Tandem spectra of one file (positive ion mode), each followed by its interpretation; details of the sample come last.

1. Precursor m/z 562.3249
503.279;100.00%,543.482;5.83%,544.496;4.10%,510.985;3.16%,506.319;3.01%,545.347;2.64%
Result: The ion is C26H54KNO7P+. A better scan would help confirm this. Observed at 552 s.

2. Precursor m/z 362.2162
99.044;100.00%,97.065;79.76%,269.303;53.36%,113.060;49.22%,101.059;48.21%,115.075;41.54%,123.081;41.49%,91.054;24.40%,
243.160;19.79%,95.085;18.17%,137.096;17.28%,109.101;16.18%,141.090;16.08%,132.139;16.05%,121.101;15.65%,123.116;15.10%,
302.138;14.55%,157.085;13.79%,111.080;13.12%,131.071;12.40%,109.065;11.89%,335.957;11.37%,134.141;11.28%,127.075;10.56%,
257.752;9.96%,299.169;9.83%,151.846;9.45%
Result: C17H32NO7+; most likely C17H28O7 as [M+NH4]+. No structure assigned. Observed at 556 s.
Assigned peaks: 91.054 = C7H7+; 95.085 = C7H11+; 97.065 = C6H9O+; 99.044 = C5H7O2+; 101.059 = C5H9O2+; 109.065 = C7H9O+; 109.101 = C8H13+; 111.080 = C7H11O+; 113.060 = C6H9O2+; 115.075 = C6H11O2+; 121.101 = C9H13+; 123.081 = C8H11O+; 123.116 = C9H15+; 127.075 = C7H11O2+; 137.096 = C9H13O+; 141.090 = C8H13O2+; 157.085 = C8H13O3+

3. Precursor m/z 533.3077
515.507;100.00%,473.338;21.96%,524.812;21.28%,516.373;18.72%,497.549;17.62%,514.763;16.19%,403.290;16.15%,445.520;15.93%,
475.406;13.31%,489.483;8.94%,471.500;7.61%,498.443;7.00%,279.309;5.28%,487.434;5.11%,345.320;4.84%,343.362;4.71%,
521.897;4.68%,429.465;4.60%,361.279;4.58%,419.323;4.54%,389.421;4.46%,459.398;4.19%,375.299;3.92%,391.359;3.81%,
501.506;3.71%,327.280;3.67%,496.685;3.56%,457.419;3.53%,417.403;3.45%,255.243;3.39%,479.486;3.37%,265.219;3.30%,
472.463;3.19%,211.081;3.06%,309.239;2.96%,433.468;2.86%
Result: Tentative composition C30H45O8+. A better scan would help confirm this. Observed at 571 s.

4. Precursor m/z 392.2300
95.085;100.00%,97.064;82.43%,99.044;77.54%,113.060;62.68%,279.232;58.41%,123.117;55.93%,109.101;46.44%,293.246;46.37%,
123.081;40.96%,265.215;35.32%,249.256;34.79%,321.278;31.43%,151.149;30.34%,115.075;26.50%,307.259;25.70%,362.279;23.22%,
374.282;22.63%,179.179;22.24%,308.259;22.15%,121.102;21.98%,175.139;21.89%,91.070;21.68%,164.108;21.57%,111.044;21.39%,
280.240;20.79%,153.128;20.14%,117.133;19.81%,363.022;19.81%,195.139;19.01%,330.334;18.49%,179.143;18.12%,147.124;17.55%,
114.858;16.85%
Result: Low-mass fragments fit 147.124 C5H15N4O+, 123.117 C9H15+, 123.081 C8H11O+, 121.102 C9H13+, 115.075 C6H11O2+, 113.060 C6H9O2+, 111.044 C6H7O2+, 109.101 C8H13+, 99.044 C5H7O2+, 95.085 C7H11+. Observed at 569 s.

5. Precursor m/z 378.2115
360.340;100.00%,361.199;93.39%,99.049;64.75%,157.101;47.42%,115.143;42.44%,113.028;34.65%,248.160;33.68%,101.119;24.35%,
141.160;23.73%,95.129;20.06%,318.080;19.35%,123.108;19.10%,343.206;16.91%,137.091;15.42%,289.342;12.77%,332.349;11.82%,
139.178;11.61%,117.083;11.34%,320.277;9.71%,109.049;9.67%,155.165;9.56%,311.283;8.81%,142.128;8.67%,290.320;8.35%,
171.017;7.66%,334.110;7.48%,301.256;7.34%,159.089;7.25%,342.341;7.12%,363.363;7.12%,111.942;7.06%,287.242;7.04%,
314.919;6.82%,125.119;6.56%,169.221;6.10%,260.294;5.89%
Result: Low-mass fragments fit 157.101 C12H13+, 109.049 C3H9O4+. Observed at 566 s.

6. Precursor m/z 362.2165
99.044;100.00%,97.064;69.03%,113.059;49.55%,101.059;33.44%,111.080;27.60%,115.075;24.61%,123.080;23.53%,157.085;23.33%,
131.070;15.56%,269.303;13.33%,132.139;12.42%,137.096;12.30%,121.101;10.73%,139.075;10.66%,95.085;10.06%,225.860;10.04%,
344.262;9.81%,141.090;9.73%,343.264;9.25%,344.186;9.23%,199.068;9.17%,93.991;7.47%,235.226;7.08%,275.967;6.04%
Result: C17H32NO7+; most likely C17H28O7 as [M+NH4]+. No structure assigned. Observed at 566 s.
Assigned peaks: 95.085 = C7H11+; 97.064 = C6H9O+; 99.044 = C5H7O2+; 101.059 = C5H9O2+; 111.080 = C7H11O+; 113.059 = C6H9O2+; 115.075 = C6H11O2+; 121.101 = C9H13+; 123.080 = C8H11O+; 131.070 = C6H11O3+; 137.096 = C9H13O+; 139.075 = C8H11O2+; 141.090 = C8H13O2+; 157.085 = C8H13O3+

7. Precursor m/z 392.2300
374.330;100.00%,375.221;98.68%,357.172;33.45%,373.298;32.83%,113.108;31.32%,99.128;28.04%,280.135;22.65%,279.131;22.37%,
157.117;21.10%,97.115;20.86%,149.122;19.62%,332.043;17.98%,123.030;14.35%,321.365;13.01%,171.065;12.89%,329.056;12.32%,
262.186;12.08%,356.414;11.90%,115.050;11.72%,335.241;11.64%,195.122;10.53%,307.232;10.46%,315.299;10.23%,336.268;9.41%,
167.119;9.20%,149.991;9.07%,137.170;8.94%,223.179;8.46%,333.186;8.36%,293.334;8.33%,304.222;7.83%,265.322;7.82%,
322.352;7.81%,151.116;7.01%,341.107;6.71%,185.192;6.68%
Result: Low-mass fragments fit 115.050 C4H7N2O2+, 113.108 C6H13N2+. Observed at 570 s.

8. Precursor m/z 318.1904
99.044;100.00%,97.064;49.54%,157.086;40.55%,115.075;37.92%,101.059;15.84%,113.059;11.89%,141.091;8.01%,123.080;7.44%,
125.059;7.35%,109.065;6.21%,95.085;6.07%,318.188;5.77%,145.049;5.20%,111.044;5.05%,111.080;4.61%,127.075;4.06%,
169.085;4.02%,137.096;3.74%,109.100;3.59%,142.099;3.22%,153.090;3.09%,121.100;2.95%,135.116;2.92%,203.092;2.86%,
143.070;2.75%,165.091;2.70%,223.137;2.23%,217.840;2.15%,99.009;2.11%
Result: C15H28NO6+; most likely C15H24O6 as [M+NH4]+. No structure assigned. Observed at 567 s.
Chance of each structure for C15H24O6 [M+NH4]+: CC=COC1C(C2COC(C)(C)O2)OC2OC(C)(C)OC21, p=0.11; other, p=0.89
Assigned peaks: 95.085 = C7H11+; 97.064 = C6H9O+; 99.044 = C5H7O2+; 101.059 = C5H9O2+; 109.065 = C7H9O+; 111.044 = C6H7O2+; 111.080 = C7H11O+; 113.059 = C6H9O2+; 115.075 = C6H11O2+; 123.080 = C8H11O+ (loss of C7H17NO5); 125.059 = C7H9O2+ (loss of C8H19NO4); 127.075 = C7H11O2+ (loss of C8H17NO4); 141.091 = C8H13O2+ (loss of C7H15NO4); 145.049 = C6H9O4+ (loss of C9H19NO2); 157.086 = C8H13O3+ (loss of C7H15NO3); 169.085 = C9H13O3+ (loss of C6H15NO3); 318.188 = C15H28NO6+ (precursor)

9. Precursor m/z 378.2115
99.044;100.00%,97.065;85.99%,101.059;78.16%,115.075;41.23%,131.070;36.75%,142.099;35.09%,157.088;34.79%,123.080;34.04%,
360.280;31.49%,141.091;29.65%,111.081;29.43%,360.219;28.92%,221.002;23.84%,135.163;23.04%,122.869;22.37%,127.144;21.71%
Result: Tentative composition C17H32NO8+. This spectrum alone may not be enough to confirm it. Observed at 553 s.
Assigned peaks: 97.065 = C6H9O+; 99.044 = C5H7O2+; 101.059 = C5H9O2+; 111.081 = C7H11O+; 115.075 = C6H11O2+; 123.080 = C8H11O+; 131.070 = C6H11O3+; 141.091 = C8H13O2+; 157.088 = C11H11N+•

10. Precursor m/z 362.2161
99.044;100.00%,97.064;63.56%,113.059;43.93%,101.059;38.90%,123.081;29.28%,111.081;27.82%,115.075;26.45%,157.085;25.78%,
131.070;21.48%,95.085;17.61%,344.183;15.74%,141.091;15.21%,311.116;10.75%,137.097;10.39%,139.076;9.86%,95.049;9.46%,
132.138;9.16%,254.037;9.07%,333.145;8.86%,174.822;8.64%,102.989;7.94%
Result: C17H32NO7+; most likely C17H28O7 as [M+NH4]+. No structure assigned. Observed at 542 s.
Assigned peaks: 95.049 = C6H7O+; 95.085 = C7H11+; 97.064 = C6H9O+; 99.044 = C5H7O2+; 101.059 = C5H9O2+; 111.081 = C7H11O+; 113.059 = C6H9O2+; 115.075 = C6H11O2+; 123.081 = C8H11O+; 131.070 = C6H11O3+; 137.097 = C9H13O+; 139.076 = C8H11O2+; 141.091 = C8H13O2+; 157.085 = C8H13O3+; 344.183 = C17H28O7+•

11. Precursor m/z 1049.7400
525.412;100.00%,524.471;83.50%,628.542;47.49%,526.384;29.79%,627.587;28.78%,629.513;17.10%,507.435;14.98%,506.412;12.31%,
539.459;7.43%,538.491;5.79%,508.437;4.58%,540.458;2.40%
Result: Tentative composition C52H109N2O14P2+. The selected precursor is its M+2 isotope peak. Observed at 550 s.

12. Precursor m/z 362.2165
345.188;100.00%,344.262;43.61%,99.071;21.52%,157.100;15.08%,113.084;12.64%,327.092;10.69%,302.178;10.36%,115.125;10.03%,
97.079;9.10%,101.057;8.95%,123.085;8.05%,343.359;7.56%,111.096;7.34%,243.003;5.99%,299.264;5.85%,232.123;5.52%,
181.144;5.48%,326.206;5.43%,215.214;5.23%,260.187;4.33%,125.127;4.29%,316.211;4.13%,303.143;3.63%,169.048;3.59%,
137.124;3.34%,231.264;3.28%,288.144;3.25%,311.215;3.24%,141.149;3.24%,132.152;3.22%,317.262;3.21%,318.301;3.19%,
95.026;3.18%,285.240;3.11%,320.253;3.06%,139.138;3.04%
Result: The ion is C17H32NO7+. A better scan would help confirm this. Observed at 566 s.

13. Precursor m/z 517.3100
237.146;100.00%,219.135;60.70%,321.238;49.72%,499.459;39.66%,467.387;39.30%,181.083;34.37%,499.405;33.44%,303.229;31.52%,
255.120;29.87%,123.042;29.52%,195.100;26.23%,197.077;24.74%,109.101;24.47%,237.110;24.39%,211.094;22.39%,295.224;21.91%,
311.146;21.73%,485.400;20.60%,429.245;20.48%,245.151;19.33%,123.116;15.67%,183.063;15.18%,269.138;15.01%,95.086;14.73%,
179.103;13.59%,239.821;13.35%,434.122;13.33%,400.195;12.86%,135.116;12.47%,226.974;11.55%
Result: Low-mass fragments fit 135.116 C10H15+, 123.116 C9H15+, 109.101 C8H13+, 95.086 C7H11+. Observed at 539 s.

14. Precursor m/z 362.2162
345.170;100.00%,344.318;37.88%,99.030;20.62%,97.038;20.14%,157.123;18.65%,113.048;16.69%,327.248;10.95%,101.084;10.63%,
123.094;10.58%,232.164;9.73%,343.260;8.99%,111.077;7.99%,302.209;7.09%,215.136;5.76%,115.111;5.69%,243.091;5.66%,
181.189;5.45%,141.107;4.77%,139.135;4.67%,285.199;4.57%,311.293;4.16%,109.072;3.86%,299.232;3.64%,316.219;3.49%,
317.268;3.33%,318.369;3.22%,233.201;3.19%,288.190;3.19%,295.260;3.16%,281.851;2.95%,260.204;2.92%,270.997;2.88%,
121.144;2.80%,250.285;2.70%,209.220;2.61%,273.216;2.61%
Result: The ion is C17H32NO7+. A better scan would help confirm this. Observed at 557 s.

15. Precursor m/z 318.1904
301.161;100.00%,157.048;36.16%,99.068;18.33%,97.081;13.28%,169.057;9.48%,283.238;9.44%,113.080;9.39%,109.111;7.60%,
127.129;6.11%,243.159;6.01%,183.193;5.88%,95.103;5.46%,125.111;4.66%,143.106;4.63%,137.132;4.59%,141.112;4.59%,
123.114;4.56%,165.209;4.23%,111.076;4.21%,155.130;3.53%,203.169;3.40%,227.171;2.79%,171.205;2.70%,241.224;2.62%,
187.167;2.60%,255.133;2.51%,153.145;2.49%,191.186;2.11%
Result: Tentative composition C15H28NO6+. A better scan would help confirm this. Observed at 567 s.

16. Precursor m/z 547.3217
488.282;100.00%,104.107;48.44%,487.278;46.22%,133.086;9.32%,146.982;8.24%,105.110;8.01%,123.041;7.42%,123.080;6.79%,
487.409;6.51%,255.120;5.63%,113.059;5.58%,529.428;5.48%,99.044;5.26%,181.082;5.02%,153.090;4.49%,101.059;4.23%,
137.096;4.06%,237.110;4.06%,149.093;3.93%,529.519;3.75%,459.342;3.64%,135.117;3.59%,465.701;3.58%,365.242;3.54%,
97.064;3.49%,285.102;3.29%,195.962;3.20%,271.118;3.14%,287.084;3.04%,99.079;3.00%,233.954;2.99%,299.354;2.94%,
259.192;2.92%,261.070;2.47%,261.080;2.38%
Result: Low-mass fragments fit 133.086 C6H13O3+, 123.080 C8H11O+, 104.107 C5H14NO+, 99.044 C5H7O2+. Possible markers: 104.107 (choline). Observed at 568 s.

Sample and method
Instrument: LTQ Velos ETD
Method: LC-MS/MS lipidomics, positive mode
Run type: pooled QC
Study: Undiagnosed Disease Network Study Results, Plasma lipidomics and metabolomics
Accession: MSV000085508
